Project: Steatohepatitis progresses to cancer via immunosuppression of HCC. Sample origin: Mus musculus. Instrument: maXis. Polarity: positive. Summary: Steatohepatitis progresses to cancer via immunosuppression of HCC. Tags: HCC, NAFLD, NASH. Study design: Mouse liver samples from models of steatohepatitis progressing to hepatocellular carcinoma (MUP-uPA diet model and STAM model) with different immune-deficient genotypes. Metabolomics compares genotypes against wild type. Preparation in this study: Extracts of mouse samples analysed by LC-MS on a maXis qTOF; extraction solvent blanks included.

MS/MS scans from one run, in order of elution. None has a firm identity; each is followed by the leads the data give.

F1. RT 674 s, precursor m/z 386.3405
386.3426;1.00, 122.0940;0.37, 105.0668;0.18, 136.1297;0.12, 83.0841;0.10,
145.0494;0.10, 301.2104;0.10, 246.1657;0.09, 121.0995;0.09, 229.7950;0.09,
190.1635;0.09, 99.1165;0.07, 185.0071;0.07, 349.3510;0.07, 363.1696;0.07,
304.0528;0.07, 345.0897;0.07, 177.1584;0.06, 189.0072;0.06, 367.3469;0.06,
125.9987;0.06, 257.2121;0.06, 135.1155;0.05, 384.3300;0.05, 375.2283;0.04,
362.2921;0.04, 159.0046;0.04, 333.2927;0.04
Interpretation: Composition C26H44NO+; not identified further. A better scan would help confirm this.

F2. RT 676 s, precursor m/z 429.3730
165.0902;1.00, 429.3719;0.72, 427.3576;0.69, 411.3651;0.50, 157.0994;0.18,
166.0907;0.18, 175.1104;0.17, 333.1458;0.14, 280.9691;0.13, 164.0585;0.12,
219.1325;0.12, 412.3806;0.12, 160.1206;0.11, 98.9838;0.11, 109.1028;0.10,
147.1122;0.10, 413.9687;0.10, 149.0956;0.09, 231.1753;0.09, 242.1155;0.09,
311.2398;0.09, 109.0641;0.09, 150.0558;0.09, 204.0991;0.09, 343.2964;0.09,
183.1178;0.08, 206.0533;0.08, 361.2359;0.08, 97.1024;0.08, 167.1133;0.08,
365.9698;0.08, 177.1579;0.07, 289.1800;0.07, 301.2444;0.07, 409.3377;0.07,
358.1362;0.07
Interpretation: Tentative composition C29H49O2+.

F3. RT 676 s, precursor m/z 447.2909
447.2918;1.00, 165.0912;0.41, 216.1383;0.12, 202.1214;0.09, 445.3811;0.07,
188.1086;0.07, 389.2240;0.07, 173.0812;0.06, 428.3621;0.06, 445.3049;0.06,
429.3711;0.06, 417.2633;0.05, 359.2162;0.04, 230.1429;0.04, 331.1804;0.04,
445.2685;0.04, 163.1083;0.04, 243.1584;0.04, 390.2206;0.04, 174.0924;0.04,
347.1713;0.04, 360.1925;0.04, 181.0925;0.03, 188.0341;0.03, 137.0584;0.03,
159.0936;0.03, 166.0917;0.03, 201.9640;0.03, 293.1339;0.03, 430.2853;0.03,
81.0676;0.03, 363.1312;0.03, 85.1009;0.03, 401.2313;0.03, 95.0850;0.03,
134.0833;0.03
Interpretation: By mass alone: 165.0912 C10H13O2+, 95.0850 C7H11+, 85.1009 C6H13+.

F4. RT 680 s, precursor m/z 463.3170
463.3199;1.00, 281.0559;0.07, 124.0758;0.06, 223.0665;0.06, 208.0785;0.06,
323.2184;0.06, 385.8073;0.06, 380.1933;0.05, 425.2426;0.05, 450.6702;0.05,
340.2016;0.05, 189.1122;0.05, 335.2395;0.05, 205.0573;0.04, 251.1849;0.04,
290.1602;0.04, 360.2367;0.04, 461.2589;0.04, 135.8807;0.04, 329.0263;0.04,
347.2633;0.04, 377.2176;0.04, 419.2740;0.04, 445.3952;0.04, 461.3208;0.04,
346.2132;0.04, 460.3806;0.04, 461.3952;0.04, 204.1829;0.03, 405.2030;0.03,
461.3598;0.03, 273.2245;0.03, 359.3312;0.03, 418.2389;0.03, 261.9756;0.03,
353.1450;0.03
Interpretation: Tentative composition C29H44NaO3+. Another ion of the same compound would help confirm this.

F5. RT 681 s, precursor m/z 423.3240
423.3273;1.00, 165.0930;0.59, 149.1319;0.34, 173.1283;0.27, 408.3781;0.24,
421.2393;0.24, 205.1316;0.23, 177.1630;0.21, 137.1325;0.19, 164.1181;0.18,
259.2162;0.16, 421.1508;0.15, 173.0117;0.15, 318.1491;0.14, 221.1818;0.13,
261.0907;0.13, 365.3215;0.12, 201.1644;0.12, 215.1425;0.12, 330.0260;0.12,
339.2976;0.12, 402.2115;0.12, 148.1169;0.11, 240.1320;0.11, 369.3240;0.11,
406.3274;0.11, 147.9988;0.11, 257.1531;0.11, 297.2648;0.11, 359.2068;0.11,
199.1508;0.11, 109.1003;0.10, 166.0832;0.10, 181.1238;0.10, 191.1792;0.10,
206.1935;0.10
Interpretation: Tentative composition C29H43O2+. A better scan would help confirm this. Some main peaks are unassigned, so the spectrum may be mixed.

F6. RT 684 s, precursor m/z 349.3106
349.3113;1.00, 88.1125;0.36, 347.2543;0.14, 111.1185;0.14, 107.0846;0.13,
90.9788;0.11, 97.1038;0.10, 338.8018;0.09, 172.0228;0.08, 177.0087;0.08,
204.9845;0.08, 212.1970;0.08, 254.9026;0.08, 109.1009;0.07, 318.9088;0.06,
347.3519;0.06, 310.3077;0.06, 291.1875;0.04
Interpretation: By mass alone: 109.1009 C8H13+, 88.1125 C5H14N+.

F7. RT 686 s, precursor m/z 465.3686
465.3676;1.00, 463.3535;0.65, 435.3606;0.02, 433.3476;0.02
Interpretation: Tentative formulas, best first: C27H49N2O4+ (score 0.14, explains 35%).

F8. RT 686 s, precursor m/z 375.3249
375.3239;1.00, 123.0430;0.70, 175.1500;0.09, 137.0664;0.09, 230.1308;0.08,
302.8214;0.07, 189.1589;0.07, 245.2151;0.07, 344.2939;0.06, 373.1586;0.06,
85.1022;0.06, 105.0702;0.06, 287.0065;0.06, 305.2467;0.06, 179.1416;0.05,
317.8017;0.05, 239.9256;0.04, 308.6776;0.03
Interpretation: Ion C25H43O2+, likely [M+H]+ of C25H42O2; structure open. A better scan would help confirm this. (p = 0.70).
Peak formulas, by exact mass: 375.3239 C25H43O2+ precursor | 305.2467 C20H33O2+ loss of C5H10 | 123.0430 C7H7O2+ | 105.0702 C8H9+
